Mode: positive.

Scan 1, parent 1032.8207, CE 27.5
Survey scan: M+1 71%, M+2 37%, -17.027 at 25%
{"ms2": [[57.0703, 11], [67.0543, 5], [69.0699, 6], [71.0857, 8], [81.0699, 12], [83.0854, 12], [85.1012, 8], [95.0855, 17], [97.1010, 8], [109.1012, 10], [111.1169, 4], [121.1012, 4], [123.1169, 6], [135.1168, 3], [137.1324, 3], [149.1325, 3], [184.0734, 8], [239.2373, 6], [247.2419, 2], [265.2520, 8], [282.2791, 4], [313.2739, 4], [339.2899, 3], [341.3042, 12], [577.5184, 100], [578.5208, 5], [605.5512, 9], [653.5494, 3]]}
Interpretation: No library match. No formula scored well. Small ions: 123.1169 C9H15+, 109.1012 C8H13+, 97.1010 C7H13+, 95.0855 C7H11+, 85.1012 C6H13+, 83.0854 C6H11+, 81.0699 C6H9+, 71.0857 C5H11+, 69.0699 C5H9+, 67.0543 C5H7+, 57.0703 C4H9+. RT 22.8 min.

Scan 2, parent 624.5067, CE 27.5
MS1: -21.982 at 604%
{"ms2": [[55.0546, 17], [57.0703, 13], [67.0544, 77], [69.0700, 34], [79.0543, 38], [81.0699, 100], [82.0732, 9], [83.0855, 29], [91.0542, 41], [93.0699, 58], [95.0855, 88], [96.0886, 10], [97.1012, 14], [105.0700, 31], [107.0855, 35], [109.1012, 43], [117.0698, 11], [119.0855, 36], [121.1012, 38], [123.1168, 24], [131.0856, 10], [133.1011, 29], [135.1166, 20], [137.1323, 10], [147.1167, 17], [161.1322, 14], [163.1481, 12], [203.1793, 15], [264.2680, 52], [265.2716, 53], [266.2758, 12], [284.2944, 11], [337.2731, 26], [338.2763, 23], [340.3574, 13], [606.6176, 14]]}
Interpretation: Best ion formula, uncertain: C41H67O4+. RT 22.8 min.

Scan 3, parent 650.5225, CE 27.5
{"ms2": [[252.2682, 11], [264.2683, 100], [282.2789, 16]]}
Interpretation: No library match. No formula scored well. The spectrum may be mixed. RT 22.8 min.

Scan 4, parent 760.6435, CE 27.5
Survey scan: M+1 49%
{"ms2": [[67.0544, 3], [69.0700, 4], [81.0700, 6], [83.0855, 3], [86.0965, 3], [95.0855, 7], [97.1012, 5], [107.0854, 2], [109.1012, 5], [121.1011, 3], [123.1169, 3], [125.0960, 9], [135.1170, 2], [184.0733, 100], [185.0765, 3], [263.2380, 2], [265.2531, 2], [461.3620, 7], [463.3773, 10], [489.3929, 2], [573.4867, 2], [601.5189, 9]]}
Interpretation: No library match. No formula scored well. Small ions: 125.0960 C8H13O+, 95.0855 C7H11+, 81.0700 C6H9+. RT 22.8 min.

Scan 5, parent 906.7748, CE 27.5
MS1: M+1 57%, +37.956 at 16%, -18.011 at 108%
{"ms2": [[57.0703, 13, "C4H9+"], [67.0544, 8, "C5H7+"], [69.0699, 7, "C5H9+"], [71.0856, 15, "C5H11+"], [81.0700, 11, "C6H9+"], [83.0854, 9, "C6H11+"], [85.1013, 3], [88.1121, 10], [93.0697, 2], [95.0855, 15, "C7H11+"], [97.1011, 7, "C7H13+"], [99.0804, 10, "C6H11O+"], [102.1276, 8], [107.0854, 2], [109.1011, 12, "C8H13+"], [121.1011, 3], [123.1168, 8, "C9H15+"], [125.0959, 2], [135.1167, 2], [149.1324, 2], [238.0537, 11], [239.2365, 3], [275.2007, 7, "C18H27O2+"], [293.2108, 100, "C18H29O3+"], [294.2139, 3], [355.0680, 2], [359.0277, 5], [577.5170, 6, "C37H69O4+"], [579.5345, 16, "C37H71O4+"], [605.4760, 13, "C37H65O6+"], [633.5081, 14, "C39H69O6+"]]}
Interpretation: Best ion formula, uncertain: C55H104NO8+. RT 22.8 min.

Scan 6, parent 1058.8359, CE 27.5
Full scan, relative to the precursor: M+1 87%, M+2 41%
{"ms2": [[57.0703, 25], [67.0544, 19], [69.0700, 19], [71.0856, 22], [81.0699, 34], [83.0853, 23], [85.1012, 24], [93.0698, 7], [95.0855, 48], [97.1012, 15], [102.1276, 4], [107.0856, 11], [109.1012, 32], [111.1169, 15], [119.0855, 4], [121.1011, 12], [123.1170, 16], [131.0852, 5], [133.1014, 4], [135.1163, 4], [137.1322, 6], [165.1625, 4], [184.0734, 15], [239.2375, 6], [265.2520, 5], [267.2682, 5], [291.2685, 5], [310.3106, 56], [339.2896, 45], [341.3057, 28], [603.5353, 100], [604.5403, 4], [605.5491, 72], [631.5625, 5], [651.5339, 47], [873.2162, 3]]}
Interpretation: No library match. No formula scored well. Small ions: 137.1322 C10H17+, 131.0852 C10H11+, 123.1170 C9H15+, 121.1011 C9H13+, 111.1169 C8H15+, 109.1012 C8H13+, 107.0856 C8H11+, 97.1012 C7H13+, 95.0855 C7H11+, 93.0698 C7H9+, 85.1012 C6H13+, 83.0853 C6H11+, 81.0699 C6H9+, 71.0856 C5H11+, 69.0700 C5H9+, 67.0544 C5H7+, 57.0703 C4H9+. RT 22.8 min.

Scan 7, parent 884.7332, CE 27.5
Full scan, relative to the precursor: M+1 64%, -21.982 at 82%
{"ms2": [[57.0702, 51, "C4H9+"], [67.0545, 45, "C5H7+"], [69.0700, 18, "C5H9+"], [71.0856, 45, "C5H11+"], [79.0544, 16, "C6H7+"], [81.0700, 48, "C6H9+"], [83.0856, 55, "C6H11+"], [85.1012, 17, "C6H13+"], [88.1123, 38, "C5H14N+"], [91.0544, 12, "C7H7+"], [93.0700, 44, "C7H9+"], [95.0854, 93, "C7H11+"], [97.1013, 33, "C7H13+"], [107.0854, 17, "C8H11+"], [109.1015, 61, "C8H13+"], [119.0855, 35, "C9H11+"], [121.1011, 48, "C9H13+"], [123.1169, 18, "C9H15+"], [129.0702, 13, "C10H9+"], [131.0854, 19, "C10H11+"], [133.1012, 14, "C10H13+"], [137.1325, 14, "C10H17+"], [145.1011, 17, "C11H13+"], [184.0733, 15], [239.2384, 12], [283.2285, 16, "C20H29N+•"], [313.2743, 100, "C19H37O3+"], [339.2889, 14, "C21H39O3+"], [341.3051, 17, "C21H41O3+"], [355.2856, 44], [427.2852, 12, "C27H39O4+"], [575.5076, 12], [623.5013, 85, "C39H68NaO4+"], [625.5162, 18, "C39H70NaO4+"], [627.5394, 14], [651.5310, 12, "C41H72NaO4+"]]}
Interpretation: Best ion formula, uncertain: C53H99NNaO7+. Another ion of the same compound would help confirm this. RT 22.8 min.

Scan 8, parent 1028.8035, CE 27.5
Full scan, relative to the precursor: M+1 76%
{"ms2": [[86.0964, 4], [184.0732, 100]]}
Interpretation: Likely the lipid PC 54:7 (C62H110NO8P, [M+H]+). RT 22.8 min.

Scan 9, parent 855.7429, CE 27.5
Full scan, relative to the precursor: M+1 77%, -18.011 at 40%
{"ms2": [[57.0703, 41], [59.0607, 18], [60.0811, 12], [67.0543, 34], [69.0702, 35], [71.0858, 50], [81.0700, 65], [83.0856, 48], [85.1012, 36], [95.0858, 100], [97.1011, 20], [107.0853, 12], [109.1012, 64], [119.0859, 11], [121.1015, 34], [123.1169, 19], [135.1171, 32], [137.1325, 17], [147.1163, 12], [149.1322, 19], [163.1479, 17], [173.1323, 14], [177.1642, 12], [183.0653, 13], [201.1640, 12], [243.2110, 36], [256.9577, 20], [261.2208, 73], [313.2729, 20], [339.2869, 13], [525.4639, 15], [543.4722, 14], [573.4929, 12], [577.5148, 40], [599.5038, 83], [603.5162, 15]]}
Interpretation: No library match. No formula scored well. Small ions: 173.1323 C13H17+, 163.1479 C12H19+, 149.1322 C11H17+, 147.1163 C11H15+, 137.1325 C10H17+, 135.1171 C10H15+, 123.1169 C9H15+, 121.1015 C9H13+, 119.0859 C9H11+, 109.1012 C8H13+, 107.0853 C8H11+, 97.1011 C7H13+, 95.0858 C7H11+, 85.1012 C6H13+, 83.0856 C6H11+, 81.0700 C6H9+, 71.0858 C5H11+, 69.0702 C5H9+, 67.0543 C5H7+, 60.0811 C3H10N+, 59.0607 C2H7N2+, 57.0703 C4H9+. RT 22.8 min.

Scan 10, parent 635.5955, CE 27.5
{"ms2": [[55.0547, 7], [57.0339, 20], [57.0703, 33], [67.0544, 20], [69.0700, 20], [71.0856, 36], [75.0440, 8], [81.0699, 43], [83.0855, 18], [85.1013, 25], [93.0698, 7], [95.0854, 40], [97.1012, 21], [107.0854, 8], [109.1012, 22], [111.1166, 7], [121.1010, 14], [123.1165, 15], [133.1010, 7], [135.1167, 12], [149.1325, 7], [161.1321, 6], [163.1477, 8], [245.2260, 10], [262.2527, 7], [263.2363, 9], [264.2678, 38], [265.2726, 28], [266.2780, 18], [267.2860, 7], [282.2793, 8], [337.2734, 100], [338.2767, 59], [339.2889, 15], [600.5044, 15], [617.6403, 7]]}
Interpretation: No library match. No formula scored well. Small ions: 163.1477 C12H19+, 161.1321 C12H17+, 149.1325 C11H17+, 135.1167 C10H15+, 133.1010 C10H13+, 123.1165 C9H15+, 121.1010 C9H13+, 111.1166 C8H15+, 109.1012 C8H13+, 107.0854 C8H11+, 97.1012 C7H13+, 95.0854 C7H11+, 93.0698 C7H9+, 85.1013 C6H13+, 83.0855 C6H11+, 81.0699 C6H9+, 75.0440 C3H7O2+, 71.0856 C5H11+, 69.0700 C5H9+, 67.0544 C5H7+, 57.0703 C4H9+, 57.0339 C3H5O+, 55.0547 C4H7+. The spectrum may be mixed. RT 22.8 min.

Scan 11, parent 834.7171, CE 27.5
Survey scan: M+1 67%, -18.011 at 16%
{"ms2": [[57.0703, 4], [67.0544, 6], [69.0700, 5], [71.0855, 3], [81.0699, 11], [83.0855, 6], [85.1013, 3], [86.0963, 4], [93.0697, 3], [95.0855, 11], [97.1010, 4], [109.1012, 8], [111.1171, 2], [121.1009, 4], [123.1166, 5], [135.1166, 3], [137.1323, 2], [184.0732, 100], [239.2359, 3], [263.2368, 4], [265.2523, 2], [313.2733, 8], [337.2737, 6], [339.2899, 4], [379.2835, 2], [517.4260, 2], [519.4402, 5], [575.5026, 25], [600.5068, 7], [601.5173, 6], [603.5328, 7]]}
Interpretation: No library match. No formula scored well. Small ions: 123.1166 C9H15+, 109.1012 C8H13+, 95.0855 C7H11+, 83.0855 C6H11+, 81.0699 C6H9+, 67.0544 C5H7+. RT 22.8 min.

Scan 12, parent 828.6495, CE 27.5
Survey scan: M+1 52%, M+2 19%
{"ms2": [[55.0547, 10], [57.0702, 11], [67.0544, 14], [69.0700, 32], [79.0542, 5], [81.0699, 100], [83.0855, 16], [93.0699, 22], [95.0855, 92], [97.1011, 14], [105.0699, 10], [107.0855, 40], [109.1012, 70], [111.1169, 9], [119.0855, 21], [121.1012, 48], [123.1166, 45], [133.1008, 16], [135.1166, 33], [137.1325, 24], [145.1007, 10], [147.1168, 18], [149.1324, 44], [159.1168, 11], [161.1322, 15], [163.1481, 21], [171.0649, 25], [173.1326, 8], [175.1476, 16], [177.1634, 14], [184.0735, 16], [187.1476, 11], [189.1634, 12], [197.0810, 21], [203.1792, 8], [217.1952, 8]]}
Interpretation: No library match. No formula scored well. Small ions: 173.1326 C13H17+, 163.1481 C12H19+, 161.1322 C12H17+, 159.1168 C12H15+, 149.1324 C11H17+, 147.1168 C11H15+, 145.1007 C11H13+, 137.1325 C10H17+, 135.1166 C10H15+, 133.1008 C10H13+, 123.1166 C9H15+, 121.1012 C9H13+, 119.0855 C9H11+, 111.1169 C8H15+, 109.1012 C8H13+, 107.0855 C8H11+, 105.0699 C8H9+, 97.1011 C7H13+, 95.0855 C7H11+, 93.0699 C7H9+, 83.0855 C6H11+, 81.0699 C6H9+, 79.0542 C6H7+, 69.0700 C5H9+, 67.0544 C5H7+, 57.0702 C4H9+, 55.0547 C4H7+. RT 22.8 min.

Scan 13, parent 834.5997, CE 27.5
{"ms2": [[57.0703, 4, "C4H9+"], [67.0545, 6, "C5H7+"], [69.0700, 4, "C5H9+"], [71.0856, 4], [81.0699, 11, "C6H9+"], [83.0855, 6, "C6H11+"], [85.1012, 3], [86.0962, 4, "C5H12N+"], [93.0698, 2], [95.0855, 11, "C7H11+"], [97.1013, 5, "C7H13+"], [107.0853, 3], [109.1012, 9, "C8H13+"], [121.1011, 4], [123.1168, 6, "C9H15+"], [133.1011, 2], [135.1166, 3], [137.1325, 2], [149.1328, 2], [184.0732, 100], [239.2368, 3], [263.2365, 4], [265.2522, 2], [313.2734, 10, "C19H37O3+"], [337.2722, 5, "C21H37O3+"], [339.2883, 4, "C21H39O3+"], [379.2827, 3], [519.4417, 5, "C33H59O4+"], [575.5029, 26, "C37H67O4+"], [600.5061, 8], [601.5162, 4, "C39H69O4+"], [603.5354, 8, "C39H71O4+"]]}
Interpretation: Likely formula C48H84NO8P ([M+H]+, ion C48H85NO8P+). Likely class: Glycerophospholipids. The spectrum may be mixed. RT 22.8 min.

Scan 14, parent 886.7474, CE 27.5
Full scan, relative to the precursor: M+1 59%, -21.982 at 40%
{"ms2": [[57.0702, 14, "C4H9+"], [67.0543, 36, "C5H7+"], [69.0699, 23, "C5H9+"], [71.0856, 14, "C5H11+"], [79.0541, 12, "C6H7+"], [81.0699, 58, "C6H9+"], [83.0855, 27, "C6H11+"], [93.0700, 18, "C7H9+"], [95.0854, 58, "C7H11+"], [97.1012, 22, "C7H13+"], [107.0855, 25, "C8H11+"], [109.1012, 45, "C8H13+"], [111.1166, 12, "C8H15+"], [119.0855, 10, "C9H11+"], [121.1010, 34, "C9H13+"], [123.1168, 29, "C9H15+"], [133.1012, 18, "C10H13+"], [135.1168, 27, "C10H15+"], [137.1324, 14, "C10H17+"], [147.1165, 10, "C11H15+"], [149.1322, 13, "C11H17+"], [161.1317, 10, "C12H17+"], [184.0739, 18], [263.2364, 15, "C18H31O+"], [265.2513, 18, "C18H33O+"], [277.2151, 12, "C18H29O2+"], [313.2740, 11, "C19H37O3+"], [337.2728, 44, "C21H37O3+"], [339.2885, 42, "C21H39O3+"], [379.2831, 16, "C23H39O4+"], [381.3004, 11, "C23H41O4+"], [571.4748, 15], [575.5022, 12, "C37H67O4+"], [599.5003, 29, "C39H67O4+"], [601.5188, 100, "C39H69O4+"], [627.5320, 14, "C41H71O4+"]]}
Interpretation: Likely formula C55H96O7 ([M+NH4]+, ion C55H100NO7+). RT 22.9 min.

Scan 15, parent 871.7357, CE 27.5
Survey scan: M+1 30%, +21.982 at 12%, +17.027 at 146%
{"ms2": [[57.0703, 6, "C4H9+"], [67.0544, 10, "C5H7+"], [69.0699, 6, "C5H9+"], [71.0857, 23, "C5H11+"], [81.0699, 27, "C6H9+"], [83.0855, 15, "C6H11+"], [93.0699, 15, "C7H9+"], [95.0854, 24, "C7H11+"], [97.1011, 14, "C7H13+"], [99.0804, 25, "C6H11O+"], [102.1277, 14], [105.0697, 13, "C8H9+"], [107.0852, 10, "C8H11+"], [109.1012, 15, "C8H13+"], [121.1011, 15, "C9H13+"], [123.1167, 11, "C9H15+"], [133.1008, 5, "C10H13+"], [135.1171, 22, "C10H15+"], [147.1167, 10, "C11H15+"], [149.1324, 18, "C11H17+"], [151.1118, 10, "C10H15O+"], [161.1325, 15, "C12H17+"], [173.1323, 5, "C13H17+"], [179.1432, 29, "C12H19O+"], [183.0650, 18, "C9H11O4+"], [184.0730, 23], [241.1949, 12, "C18H25+"], [259.2053, 10, "C18H27O+"], [277.2162, 100, "C18H29O2+"], [295.2272, 19, "C18H31O3+"], [313.2745, 9, "C19H37O3+"], [339.2878, 11, "C21H39O3+"], [351.2520, 18, "C21H35O4+"], [577.5154, 19], [589.4796, 31, "C37H65O5+"], [615.5004, 33, "C39H67O5+"]]}
Interpretation: Likely formula C55H98O7 ([M+H]+, ion C55H99O7+). Likely class: Glycerolipids. RT 22.9 min.

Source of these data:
MS platform: Thermo Q Exactive Orbitrap
Run type: pooled QC
Method: positive mode
Sample metadata: chromatography: Reversed phase; Imtakt Cadenza CD-C18 (150 x 2.1mm, 3um); genotype: WT; material: Heart
Project: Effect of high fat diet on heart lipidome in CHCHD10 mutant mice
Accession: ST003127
